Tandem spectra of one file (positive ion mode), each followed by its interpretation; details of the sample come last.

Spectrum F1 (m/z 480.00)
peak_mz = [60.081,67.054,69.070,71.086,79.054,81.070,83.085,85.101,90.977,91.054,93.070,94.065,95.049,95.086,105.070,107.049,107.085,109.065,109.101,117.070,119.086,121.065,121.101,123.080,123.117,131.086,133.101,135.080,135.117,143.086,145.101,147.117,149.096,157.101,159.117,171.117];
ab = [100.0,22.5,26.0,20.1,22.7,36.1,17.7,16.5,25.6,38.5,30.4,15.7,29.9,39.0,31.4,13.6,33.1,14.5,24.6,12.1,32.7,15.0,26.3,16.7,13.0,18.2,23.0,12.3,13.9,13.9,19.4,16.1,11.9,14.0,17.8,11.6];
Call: Small ions: 171.117 C13H15+, 159.117 C12H15+, 157.101 C12H13+, 149.096 C10H13O+, 147.117 C11H15+, 145.101 C11H13+, 143.086 C11H11+, 135.117 C10H15+, 135.080 C9H11O+, 133.101 C10H13+, 131.086 C10H11+, 123.117 C9H15+, 123.080 C8H11O+, 121.101 C9H13+, 121.065 C8H9O+, 119.086 C9H11+, 117.070 C9H9+, 109.101 C8H13+, 109.065 C7H9O+, 107.085 C8H11+, 107.049 C7H7O+, 105.070 C8H9+, 95.086 C7H11+, 95.049 C6H7O+, 94.065 C6H8N+, 93.070 C7H9+, 91.054 C7H7+, 85.101 C6H13+, 83.085 C6H11+, 81.070 C6H9+, 79.054 C6H7+, 71.086 C5H11+, 69.070 C5H9+, 67.054 C5H7+, 60.081 C3H10N+. No confident formula. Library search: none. Elutes at 985 s.

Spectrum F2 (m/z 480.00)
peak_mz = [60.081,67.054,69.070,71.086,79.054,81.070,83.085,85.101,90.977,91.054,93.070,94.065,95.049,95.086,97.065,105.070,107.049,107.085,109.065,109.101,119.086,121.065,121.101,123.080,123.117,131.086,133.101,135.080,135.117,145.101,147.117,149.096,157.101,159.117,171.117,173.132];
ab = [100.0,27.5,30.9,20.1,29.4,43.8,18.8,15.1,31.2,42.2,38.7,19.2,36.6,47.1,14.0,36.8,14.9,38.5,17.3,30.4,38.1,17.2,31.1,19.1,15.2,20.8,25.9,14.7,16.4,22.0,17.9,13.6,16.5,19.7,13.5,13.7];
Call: Small ions: 173.132 C13H17+, 171.117 C13H15+, 159.117 C12H15+, 157.101 C12H13+, 149.096 C10H13O+, 147.117 C11H15+, 145.101 C11H13+, 135.117 C10H15+, 135.080 C9H11O+, 133.101 C10H13+, 131.086 C10H11+, 123.117 C9H15+, 123.080 C8H11O+, 121.101 C9H13+, 121.065 C8H9O+, 119.086 C9H11+, 109.101 C8H13+, 109.065 C7H9O+, 107.085 C8H11+, 107.049 C7H7O+, 105.070 C8H9+, 97.065 C6H9O+, 95.086 C7H11+, 95.049 C6H7O+, 94.065 C6H8N+, 93.070 C7H9+, 91.054 C7H7+, 85.101 C6H13+, 83.085 C6H11+, 81.070 C6H9+, 79.054 C6H7+, 71.086 C5H11+, 69.070 C5H9+, 67.054 C5H7+, 60.081 C3H10N+. No confident formula. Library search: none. Elutes at 985 s.

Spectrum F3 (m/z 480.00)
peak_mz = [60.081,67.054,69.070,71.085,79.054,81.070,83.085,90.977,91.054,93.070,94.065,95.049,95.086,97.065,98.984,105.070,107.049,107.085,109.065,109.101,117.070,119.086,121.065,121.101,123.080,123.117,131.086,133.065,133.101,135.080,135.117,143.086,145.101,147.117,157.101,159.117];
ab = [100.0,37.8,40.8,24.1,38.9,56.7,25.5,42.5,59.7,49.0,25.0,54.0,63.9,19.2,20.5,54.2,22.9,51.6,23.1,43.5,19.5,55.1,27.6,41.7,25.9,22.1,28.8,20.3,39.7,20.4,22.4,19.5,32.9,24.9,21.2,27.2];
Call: Small ions: 159.117 C12H15+, 157.101 C12H13+, 147.117 C11H15+, 145.101 C11H13+, 143.086 C11H11+, 135.117 C10H15+, 135.080 C9H11O+, 133.101 C10H13+, 131.086 C10H11+, 123.117 C9H15+, 123.080 C8H11O+, 121.101 C9H13+, 121.065 C8H9O+, 119.086 C9H11+, 117.070 C9H9+, 109.101 C8H13+, 109.065 C7H9O+, 107.085 C8H11+, 107.049 C7H7O+, 105.070 C8H9+, 97.065 C6H9O+, 95.086 C7H11+, 95.049 C6H7O+, 94.065 C6H8N+, 93.070 C7H9+, 91.054 C7H7+, 83.085 C6H11+, 81.070 C6H9+, 79.054 C6H7+, 71.085 C5H11+, 69.070 C5H9+, 67.054 C5H7+, 60.081 C3H10N+. No confident formula. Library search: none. Elutes at 985 s.

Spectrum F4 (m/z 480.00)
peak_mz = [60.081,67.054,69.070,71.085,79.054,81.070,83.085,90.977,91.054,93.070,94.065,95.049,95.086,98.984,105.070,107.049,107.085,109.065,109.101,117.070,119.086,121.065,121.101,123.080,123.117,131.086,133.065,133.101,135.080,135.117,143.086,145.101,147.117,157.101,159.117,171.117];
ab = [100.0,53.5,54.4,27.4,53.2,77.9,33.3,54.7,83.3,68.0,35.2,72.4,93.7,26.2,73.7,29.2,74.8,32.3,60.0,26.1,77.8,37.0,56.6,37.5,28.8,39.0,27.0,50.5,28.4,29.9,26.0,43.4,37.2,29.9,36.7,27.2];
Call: Small ions: 171.117 C13H15+, 159.117 C12H15+, 157.101 C12H13+, 147.117 C11H15+, 145.101 C11H13+, 143.086 C11H11+, 135.117 C10H15+, 135.080 C9H11O+, 133.101 C10H13+, 131.086 C10H11+, 123.117 C9H15+, 123.080 C8H11O+, 121.101 C9H13+, 121.065 C8H9O+, 119.086 C9H11+, 117.070 C9H9+, 109.101 C8H13+, 109.065 C7H9O+, 107.085 C8H11+, 107.049 C7H7O+, 105.070 C8H9+, 95.086 C7H11+, 95.049 C6H7O+, 94.065 C6H8N+, 93.070 C7H9+, 91.054 C7H7+, 83.085 C6H11+, 81.070 C6H9+, 79.054 C6H7+, 71.085 C5H11+, 69.070 C5H9+, 67.054 C5H7+, 60.081 C3H10N+. No confident formula. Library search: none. Elutes at 986 s.

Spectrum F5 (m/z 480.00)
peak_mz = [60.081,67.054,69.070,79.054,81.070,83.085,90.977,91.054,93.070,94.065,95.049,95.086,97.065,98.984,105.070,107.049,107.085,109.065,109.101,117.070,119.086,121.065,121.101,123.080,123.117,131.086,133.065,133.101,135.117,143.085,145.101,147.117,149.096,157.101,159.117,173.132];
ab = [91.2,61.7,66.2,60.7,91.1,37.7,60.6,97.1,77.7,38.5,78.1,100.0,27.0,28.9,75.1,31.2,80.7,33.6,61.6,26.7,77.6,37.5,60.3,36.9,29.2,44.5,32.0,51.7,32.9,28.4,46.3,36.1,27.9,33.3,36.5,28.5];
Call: Small ions: 173.132 C13H17+, 159.117 C12H15+, 157.101 C12H13+, 149.096 C10H13O+, 147.117 C11H15+, 145.101 C11H13+, 143.085 C11H11+, 135.117 C10H15+, 133.101 C10H13+, 131.086 C10H11+, 123.117 C9H15+, 123.080 C8H11O+, 121.101 C9H13+, 121.065 C8H9O+, 119.086 C9H11+, 117.070 C9H9+, 109.101 C8H13+, 109.065 C7H9O+, 107.085 C8H11+, 107.049 C7H7O+, 105.070 C8H9+, 97.065 C6H9O+, 95.086 C7H11+, 95.049 C6H7O+, 94.065 C6H8N+, 93.070 C7H9+, 91.054 C7H7+, 83.085 C6H11+, 81.070 C6H9+, 79.054 C6H7+, 69.070 C5H9+, 67.054 C5H7+, 60.081 C3H10N+. No confident formula. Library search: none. Elutes at 986 s.

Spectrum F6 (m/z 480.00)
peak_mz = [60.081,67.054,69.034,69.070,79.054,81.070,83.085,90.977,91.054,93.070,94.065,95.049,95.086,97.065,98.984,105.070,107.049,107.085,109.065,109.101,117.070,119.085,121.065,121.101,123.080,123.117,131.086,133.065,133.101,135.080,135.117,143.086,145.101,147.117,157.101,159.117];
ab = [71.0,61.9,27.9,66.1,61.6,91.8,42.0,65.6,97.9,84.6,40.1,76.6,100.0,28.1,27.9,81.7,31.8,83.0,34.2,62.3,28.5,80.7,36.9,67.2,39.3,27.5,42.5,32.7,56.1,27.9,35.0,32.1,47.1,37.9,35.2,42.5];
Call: Reads as metal adduct ion. This scan alone may not settle the call. Elutes at 986 s.

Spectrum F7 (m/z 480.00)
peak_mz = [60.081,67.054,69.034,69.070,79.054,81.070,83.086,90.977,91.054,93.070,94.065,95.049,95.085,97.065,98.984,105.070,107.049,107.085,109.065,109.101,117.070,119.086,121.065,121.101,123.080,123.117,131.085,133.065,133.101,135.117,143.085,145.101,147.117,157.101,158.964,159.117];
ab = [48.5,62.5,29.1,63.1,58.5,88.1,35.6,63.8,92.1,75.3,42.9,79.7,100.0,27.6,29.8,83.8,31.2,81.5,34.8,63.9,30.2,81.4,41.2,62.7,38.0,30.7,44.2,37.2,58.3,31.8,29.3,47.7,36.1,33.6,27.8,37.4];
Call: Reads as metal adduct ion. This scan alone may not settle the call. Elutes at 986 s.

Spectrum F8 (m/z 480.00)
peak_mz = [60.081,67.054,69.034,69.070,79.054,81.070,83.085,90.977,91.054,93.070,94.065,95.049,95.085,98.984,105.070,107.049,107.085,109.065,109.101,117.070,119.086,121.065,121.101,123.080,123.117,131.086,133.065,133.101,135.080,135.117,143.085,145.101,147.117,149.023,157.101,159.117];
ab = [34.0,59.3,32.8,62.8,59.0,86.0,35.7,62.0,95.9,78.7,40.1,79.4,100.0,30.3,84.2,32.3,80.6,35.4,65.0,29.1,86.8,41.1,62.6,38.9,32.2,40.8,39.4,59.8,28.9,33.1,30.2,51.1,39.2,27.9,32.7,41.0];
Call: Reads as metal adduct ion. This scan alone may not settle the call. Elutes at 987 s.

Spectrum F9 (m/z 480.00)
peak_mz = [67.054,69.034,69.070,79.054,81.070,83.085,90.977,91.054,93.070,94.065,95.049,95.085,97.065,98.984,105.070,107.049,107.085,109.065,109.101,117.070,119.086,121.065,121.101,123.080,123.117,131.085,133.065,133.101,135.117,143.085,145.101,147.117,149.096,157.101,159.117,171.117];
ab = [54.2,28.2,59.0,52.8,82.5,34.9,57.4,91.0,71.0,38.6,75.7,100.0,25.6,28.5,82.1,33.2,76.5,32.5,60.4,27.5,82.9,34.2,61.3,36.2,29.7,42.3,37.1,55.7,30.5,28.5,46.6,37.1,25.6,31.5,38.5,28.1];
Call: Reads as metal adduct ion. This scan alone may not settle the call. Elutes at 987 s.

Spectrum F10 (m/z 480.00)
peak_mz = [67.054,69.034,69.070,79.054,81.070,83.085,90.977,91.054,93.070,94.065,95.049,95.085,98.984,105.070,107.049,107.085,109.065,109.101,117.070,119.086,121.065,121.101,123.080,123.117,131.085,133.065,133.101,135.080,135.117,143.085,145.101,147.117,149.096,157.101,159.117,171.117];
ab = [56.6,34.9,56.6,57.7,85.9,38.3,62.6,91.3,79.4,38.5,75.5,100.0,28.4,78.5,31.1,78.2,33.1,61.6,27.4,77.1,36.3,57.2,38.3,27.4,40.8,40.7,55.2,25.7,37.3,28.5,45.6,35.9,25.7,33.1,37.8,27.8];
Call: Reads as metal adduct ion. This scan alone may not settle the call. Elutes at 987 s.

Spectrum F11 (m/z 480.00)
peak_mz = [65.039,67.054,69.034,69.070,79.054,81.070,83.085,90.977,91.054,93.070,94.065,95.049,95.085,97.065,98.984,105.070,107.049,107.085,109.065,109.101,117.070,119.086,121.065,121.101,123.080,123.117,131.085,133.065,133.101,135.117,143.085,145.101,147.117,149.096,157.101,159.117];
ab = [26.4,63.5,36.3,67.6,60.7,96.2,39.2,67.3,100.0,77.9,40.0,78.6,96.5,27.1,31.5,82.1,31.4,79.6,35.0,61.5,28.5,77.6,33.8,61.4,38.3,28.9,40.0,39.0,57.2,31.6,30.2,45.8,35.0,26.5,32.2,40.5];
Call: Reads as metal adduct ion. This scan alone may not settle the call. Elutes at 987 s.

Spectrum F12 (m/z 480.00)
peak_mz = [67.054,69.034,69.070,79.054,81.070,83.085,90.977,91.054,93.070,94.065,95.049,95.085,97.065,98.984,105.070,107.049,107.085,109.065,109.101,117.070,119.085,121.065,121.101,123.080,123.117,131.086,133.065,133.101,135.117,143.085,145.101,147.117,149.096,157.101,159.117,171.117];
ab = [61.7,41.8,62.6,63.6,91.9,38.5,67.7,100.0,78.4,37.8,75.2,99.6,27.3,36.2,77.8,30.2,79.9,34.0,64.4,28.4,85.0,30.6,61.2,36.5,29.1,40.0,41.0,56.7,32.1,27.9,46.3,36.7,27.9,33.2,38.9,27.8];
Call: Reads as metal adduct ion. This scan alone may not settle the call. Elutes at 988 s.

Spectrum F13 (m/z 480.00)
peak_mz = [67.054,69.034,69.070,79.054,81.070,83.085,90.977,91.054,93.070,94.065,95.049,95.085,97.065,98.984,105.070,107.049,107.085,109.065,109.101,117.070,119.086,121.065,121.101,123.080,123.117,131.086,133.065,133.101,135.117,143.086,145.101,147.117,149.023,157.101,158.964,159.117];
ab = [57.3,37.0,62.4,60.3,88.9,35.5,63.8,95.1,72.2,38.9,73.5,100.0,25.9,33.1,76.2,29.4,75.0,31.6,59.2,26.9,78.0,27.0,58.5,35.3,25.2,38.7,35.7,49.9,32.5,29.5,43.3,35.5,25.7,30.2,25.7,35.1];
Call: Reads as metal adduct ion. This scan alone may not settle the call. Elutes at 988 s.

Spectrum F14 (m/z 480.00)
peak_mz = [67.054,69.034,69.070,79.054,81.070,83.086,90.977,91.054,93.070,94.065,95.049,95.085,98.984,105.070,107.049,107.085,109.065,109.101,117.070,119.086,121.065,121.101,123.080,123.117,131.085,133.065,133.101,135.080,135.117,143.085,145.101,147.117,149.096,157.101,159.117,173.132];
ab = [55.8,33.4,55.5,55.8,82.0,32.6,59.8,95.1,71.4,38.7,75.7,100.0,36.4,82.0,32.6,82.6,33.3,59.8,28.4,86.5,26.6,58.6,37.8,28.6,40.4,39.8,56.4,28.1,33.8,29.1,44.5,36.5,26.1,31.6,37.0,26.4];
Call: Reads as metal adduct ion. This scan alone may not settle the call. Elutes at 988 s.

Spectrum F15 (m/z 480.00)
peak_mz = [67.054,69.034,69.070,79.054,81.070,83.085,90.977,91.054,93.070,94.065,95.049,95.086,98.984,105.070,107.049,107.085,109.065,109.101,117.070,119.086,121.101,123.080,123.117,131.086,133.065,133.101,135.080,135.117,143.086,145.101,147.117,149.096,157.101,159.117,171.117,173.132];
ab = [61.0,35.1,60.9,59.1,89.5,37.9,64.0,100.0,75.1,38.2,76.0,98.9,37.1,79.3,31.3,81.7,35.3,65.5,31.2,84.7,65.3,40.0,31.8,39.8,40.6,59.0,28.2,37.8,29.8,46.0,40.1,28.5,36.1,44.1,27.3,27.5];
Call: Reads as metal adduct ion. This scan alone may not settle the call. Elutes at 989 s.

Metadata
Species named by the depositors: Water
Material: drinking water passive sampler extract
Method: in-house method, reversed-phase LC-HRMS
Keywords: Network
Accession: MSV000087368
